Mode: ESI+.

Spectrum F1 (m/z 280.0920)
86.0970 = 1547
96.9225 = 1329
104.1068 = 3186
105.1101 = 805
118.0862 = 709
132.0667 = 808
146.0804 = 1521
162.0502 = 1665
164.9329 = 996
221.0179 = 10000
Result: Likely Glycero-3-phosphocholine, C[N+](C)(C)CCOP(=O)([O-])OCC(O)CO (C8H20NO6P, [M+Na]+). Observed at 0.2 min.
Possible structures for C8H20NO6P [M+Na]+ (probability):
Glycero-3-phosphocholine, C[N+](C)(C)CCOP(=O)([O-])OCC(O)CO, p=82%
beta-glycerylphosphocholine, C[N+](C)(C)CCOP(=O)([O-])OC(CO)CO, p=3%
none of these, p=15%
Peak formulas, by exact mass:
221.0179: C5H11NaO6P+
146.0804: C6H12NO3+
118.0862: C5H12NO2+
104.1068: C5H14NO+ choline
86.0970: C5H12N+

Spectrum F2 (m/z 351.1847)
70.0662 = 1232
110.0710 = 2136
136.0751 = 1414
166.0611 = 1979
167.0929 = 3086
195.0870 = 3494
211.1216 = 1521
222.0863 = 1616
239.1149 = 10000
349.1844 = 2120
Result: Low-mass fragments fit 167.0929 C7H11N4O+, 110.0710 C5H8N3+. Commonly read as 110.0710 (histidine immonium), though other structures fit. Observed at 3.3 min.

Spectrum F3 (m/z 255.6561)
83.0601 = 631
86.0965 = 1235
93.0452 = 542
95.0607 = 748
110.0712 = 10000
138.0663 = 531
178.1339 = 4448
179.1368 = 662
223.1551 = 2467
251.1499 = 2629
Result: No annotation. Observed at 3.2 min.

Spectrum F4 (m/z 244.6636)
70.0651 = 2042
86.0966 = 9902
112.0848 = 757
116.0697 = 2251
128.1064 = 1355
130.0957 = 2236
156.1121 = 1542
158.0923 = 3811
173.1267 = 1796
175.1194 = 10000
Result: No confident match or formula. Observed at 2.9 min.

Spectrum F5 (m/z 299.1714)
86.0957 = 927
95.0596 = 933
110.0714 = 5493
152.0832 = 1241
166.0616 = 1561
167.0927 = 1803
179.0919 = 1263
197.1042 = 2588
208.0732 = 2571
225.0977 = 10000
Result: Tentative composition C13H23N4O4+. Observed at 3.3 min.
Peak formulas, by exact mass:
225.0977: C9H13N4O3+
208.0732: C11H12O4+•
197.1042: C8H13N4O2+
179.0919: C8H11N4O+
167.0927: C7H11N4O+
166.0616: C7H8N3O2+
152.0832: C9H12O2+•
110.0714: C5H8N3+
95.0596: C5H7N2+
86.0957: C5H12N+

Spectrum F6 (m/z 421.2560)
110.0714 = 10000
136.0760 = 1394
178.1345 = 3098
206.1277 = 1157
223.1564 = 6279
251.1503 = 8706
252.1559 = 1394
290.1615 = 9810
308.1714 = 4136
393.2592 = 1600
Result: Low-mass fragments fit 136.0760 C8H10NO+, 110.0714 C5H8N3+. Commonly read as 110.0714 (histidine immonium), though other structures fit. Observed at 3.2 min.

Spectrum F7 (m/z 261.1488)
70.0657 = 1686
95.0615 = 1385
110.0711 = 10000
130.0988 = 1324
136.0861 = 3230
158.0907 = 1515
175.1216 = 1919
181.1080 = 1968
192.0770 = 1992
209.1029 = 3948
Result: Low-mass fragments fit 110.0711 C5H8N3+, 70.0657 C4H8N+. Commonly read as 110.0711 (histidine immonium), 70.0657 (proline immonium), though other structures fit. Observed at 2.4 min.

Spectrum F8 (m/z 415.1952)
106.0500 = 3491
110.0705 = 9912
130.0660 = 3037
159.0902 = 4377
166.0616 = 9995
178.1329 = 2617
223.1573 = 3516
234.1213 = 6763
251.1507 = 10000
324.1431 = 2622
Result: Low-mass fragments fit 106.0500 C3H8NO3+. Observed at 3.3 min.

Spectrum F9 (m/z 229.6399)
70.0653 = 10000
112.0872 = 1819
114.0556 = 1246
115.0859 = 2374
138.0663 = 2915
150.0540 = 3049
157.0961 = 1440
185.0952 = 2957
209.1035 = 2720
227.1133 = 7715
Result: No confident match or formula. Observed at 0.4 min.

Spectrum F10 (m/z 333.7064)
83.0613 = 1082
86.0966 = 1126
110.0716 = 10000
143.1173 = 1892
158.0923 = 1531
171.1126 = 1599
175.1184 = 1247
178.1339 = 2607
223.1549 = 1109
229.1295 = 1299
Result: Low-mass fragments fit 110.0716 C5H8N3+, 86.0966 C5H12N+. Commonly read as 110.0716 (histidine immonium), though other structures fit. Observed at 3.1 min.

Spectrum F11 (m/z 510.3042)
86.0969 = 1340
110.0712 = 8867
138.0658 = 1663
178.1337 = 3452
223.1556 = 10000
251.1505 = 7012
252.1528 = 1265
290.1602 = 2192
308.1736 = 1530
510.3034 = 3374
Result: Tentatively CC(C)CC(NC(=O)CNC(=O)C(CC(C)C)NC(=O)C(N)Cc1cnc[nH]1)C(=O)NC(C)C(=O)O or a related isomer (C23H39N7O6, [M+H]+). Class: Polypeptides. Observed at 3.3 min.
Possible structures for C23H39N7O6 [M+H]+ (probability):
CC(C)CC(NC(=O)CNC(=O)C(CC(C)C)NC(=O)C(N)Cc1cnc[nH]1)C(=O)NC(C)C(=O)O, p=32%
CCC(C)C(NC(=O)C(N)Cc1cnc[nH]1)C(=O)NCC(=O)NC(CC(C)C)C(=O)NC(C)C(=O)O (in silico), p=3%
none of these, p=65%
Peak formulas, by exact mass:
510.3034: precursor
308.1736: C16H24N2O4+•
290.1602: C13H24NO6+
251.1505: C12H19N4O2+
223.1556: C11H19N4O+
178.1337: C10H16N3+
138.0658: C6H8N3O+
110.0712: C5H8N3+
86.0969: C5H12N+

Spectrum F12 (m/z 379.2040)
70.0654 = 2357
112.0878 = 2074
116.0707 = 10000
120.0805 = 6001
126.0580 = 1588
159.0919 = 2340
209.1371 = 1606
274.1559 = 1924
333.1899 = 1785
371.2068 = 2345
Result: Low-mass fragments fit 159.0919 C10H11N2+, 120.0805 C8H10N+, 116.0707 C5H10NO2+, 70.0654 C4H8N+. Commonly read as 159.0919 (tryptophan immonium), 120.0805 (phenylalanine immonium), 70.0654 (proline immonium), though other structures fit. Observed at 3.4 min.

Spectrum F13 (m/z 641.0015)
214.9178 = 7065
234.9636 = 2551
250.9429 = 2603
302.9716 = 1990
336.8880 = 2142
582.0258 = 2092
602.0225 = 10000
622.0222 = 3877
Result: Reads as inorganic or metal-containing ion. A better scan would help confirm this. Observed at 0.2 min.

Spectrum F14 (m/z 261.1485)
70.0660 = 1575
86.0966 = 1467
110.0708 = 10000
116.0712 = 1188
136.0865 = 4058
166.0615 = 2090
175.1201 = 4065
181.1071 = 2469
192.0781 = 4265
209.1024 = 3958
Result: Low-mass fragments fit 110.0708 C5H8N3+, 86.0966 C5H12N+. Commonly read as 110.0708 (histidine immonium), though other structures fit. Observed at 3.0 min.

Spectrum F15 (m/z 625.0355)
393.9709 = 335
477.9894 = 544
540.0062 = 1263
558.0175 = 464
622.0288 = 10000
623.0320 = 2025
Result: Reads as inorganic or metal-containing ion. A better scan would help confirm this. Observed at 0.1 min.

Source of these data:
Species: Homo sapiens
Mass spectrometer: maXis
Sample: material: blood plasma; clinical group: HIV-, Lifetime MDD
Project: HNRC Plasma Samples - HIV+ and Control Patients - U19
